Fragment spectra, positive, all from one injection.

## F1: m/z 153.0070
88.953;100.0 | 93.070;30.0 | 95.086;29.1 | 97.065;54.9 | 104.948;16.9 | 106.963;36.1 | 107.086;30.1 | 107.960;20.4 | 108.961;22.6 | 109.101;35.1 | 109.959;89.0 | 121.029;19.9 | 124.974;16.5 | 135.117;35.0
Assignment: No annotation. Eluted at 23.7 min.

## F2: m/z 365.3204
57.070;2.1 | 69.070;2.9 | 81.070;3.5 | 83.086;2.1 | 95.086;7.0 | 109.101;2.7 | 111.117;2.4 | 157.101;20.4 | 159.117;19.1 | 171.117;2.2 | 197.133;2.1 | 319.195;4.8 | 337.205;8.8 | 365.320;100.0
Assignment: Main product ions: 159.117 C12H15+, 157.101 C12H13+, 95.086 C7H11+, 81.070 C6H9+. Tentative composition C27H41+. (p = 0.78). Eluted at 23.8 min.

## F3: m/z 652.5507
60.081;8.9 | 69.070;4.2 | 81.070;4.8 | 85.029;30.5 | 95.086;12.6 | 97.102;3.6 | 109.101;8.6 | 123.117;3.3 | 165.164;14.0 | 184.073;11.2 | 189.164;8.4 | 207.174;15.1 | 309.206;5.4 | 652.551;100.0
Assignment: Ranked ion formulas (unconfirmed): C39H74NO6+ (97% of fragment height). Assuming C39H74NO6+: fragments: 207.174 C14H23O+, 189.164 C14H21+, 165.164 C12H21+, 109.101 C8H13+, 95.086 C7H11+, 85.029 C4H5O2+. Eluted at 23.8 min.

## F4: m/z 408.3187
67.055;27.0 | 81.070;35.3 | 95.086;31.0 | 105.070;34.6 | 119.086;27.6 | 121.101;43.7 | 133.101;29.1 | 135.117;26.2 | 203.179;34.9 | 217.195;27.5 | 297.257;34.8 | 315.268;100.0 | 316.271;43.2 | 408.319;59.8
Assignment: Tentatively the lipid MG 22:4 (C25H42O4, [M+H]+). What was isolated is the M+1 isotope of that ion. (p = 0.73). Eluted at 23.7 min.

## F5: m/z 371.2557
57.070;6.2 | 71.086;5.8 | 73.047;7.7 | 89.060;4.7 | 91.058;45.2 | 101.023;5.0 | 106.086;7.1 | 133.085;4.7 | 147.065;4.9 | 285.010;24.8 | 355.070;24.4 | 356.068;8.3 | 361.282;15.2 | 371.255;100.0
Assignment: Composition C22H36NaO3+; not identified further. Another ion of the same compound would help confirm this. Eluted at 23.9 min.

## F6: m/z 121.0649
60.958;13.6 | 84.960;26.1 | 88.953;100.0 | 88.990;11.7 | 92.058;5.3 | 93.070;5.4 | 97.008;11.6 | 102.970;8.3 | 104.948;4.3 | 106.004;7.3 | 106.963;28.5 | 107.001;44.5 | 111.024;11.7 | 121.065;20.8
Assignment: Tentative composition C8H9O+. May be an in-source fragment. Much of the strong signal is not assigned to this ion. Eluted at 23.8 min.

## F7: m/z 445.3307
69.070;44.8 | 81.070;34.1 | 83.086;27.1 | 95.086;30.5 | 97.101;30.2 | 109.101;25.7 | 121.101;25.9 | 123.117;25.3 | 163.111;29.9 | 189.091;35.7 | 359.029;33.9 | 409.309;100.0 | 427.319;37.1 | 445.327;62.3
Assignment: Neutral losses: 2 H2O to 409.309. Low-mass fragments fit 123.117 C9H15+, 121.101 C9H13+, 109.101 C8H13+, 97.101 C7H13+, 95.086 C7H11+, 83.086 C6H11+, 81.070 C6H9+, 69.070 C5H9+. Eluted at 23.8 min.

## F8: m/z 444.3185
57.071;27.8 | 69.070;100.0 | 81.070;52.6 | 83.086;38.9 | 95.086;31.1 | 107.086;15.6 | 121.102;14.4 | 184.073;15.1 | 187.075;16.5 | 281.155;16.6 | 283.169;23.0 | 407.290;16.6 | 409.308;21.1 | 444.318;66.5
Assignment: Composition C28H43O4+; not identified further. What was isolated is the M+1 isotope of that ion. (p = 0.90). Eluted at 23.8 min.

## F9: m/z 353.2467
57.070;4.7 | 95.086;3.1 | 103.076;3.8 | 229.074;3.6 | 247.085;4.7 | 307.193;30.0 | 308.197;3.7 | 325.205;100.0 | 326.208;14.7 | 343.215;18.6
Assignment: Composition C22H34NaO2+; not identified further. Another ion of the same compound would help confirm this. Eluted at 23.9 min.

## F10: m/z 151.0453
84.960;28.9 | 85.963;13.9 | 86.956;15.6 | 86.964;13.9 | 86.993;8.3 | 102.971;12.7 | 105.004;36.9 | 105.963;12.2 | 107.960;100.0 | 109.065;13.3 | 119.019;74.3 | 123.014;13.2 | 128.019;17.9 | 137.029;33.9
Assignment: Neutral losses: C2H4 to 123.014, CH4O to 119.019, C2H6O to 105.004. Eluted at 23.8 min.

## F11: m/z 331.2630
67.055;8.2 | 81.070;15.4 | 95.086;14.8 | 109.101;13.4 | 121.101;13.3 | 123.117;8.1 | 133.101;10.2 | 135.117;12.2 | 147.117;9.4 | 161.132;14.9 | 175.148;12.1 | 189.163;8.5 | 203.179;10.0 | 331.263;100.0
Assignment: Fragment formulas: 161.132 C12H17+, 109.101 C8H13+, 95.086 C7H11+, 81.070 C6H9+. Tentatively the lipid FA 22:4;O (C22H36O3, [M+H-H2O]+). (p = 0.84). Eluted at 23.9 min.

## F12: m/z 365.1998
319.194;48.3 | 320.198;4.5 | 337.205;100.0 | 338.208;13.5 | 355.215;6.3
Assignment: Neutral losses: CO to 337.205, CH2O2 to 319.194. Ranked ion formulas (unconfirmed): C17H33O6S+ (65% of fragment height). Eluted at 23.7 min.

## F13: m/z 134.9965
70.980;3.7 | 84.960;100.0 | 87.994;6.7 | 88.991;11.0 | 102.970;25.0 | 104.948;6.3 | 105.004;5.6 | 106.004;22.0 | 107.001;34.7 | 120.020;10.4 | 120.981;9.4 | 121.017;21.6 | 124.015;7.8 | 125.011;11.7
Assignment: Likely metal adduct ion. (p = 0.83). Eluted at 23.8 min.

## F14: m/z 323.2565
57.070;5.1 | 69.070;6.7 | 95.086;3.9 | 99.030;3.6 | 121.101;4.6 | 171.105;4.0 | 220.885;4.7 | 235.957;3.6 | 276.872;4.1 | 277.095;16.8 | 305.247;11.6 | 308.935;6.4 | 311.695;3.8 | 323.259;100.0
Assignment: Neutral losses: H2O to 305.247. Low-mass fragments fit 121.101 C9H13+, 95.086 C7H11+, 69.070 C5H9+, 57.070 C4H9+. Eluted at 23.8 min.

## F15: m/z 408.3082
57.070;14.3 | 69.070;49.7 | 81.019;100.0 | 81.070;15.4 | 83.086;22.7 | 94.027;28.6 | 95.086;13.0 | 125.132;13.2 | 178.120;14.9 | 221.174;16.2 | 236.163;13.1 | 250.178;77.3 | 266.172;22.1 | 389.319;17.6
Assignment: Low-mass fragments fit 125.132 C9H17+, 95.086 C7H11+, 83.086 C6H11+, 81.070 C6H9+, 69.070 C5H9+, 57.070 C4H9+. Eluted at 23.8 min.

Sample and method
Source: Pavona decussata
MS platform: ThermoTM Q-ExactiveTM mass spectrometer
Preparation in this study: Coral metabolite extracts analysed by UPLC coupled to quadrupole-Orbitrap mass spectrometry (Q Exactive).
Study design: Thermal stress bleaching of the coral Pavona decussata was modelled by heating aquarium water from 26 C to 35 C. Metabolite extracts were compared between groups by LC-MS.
Material: coral
Dataset: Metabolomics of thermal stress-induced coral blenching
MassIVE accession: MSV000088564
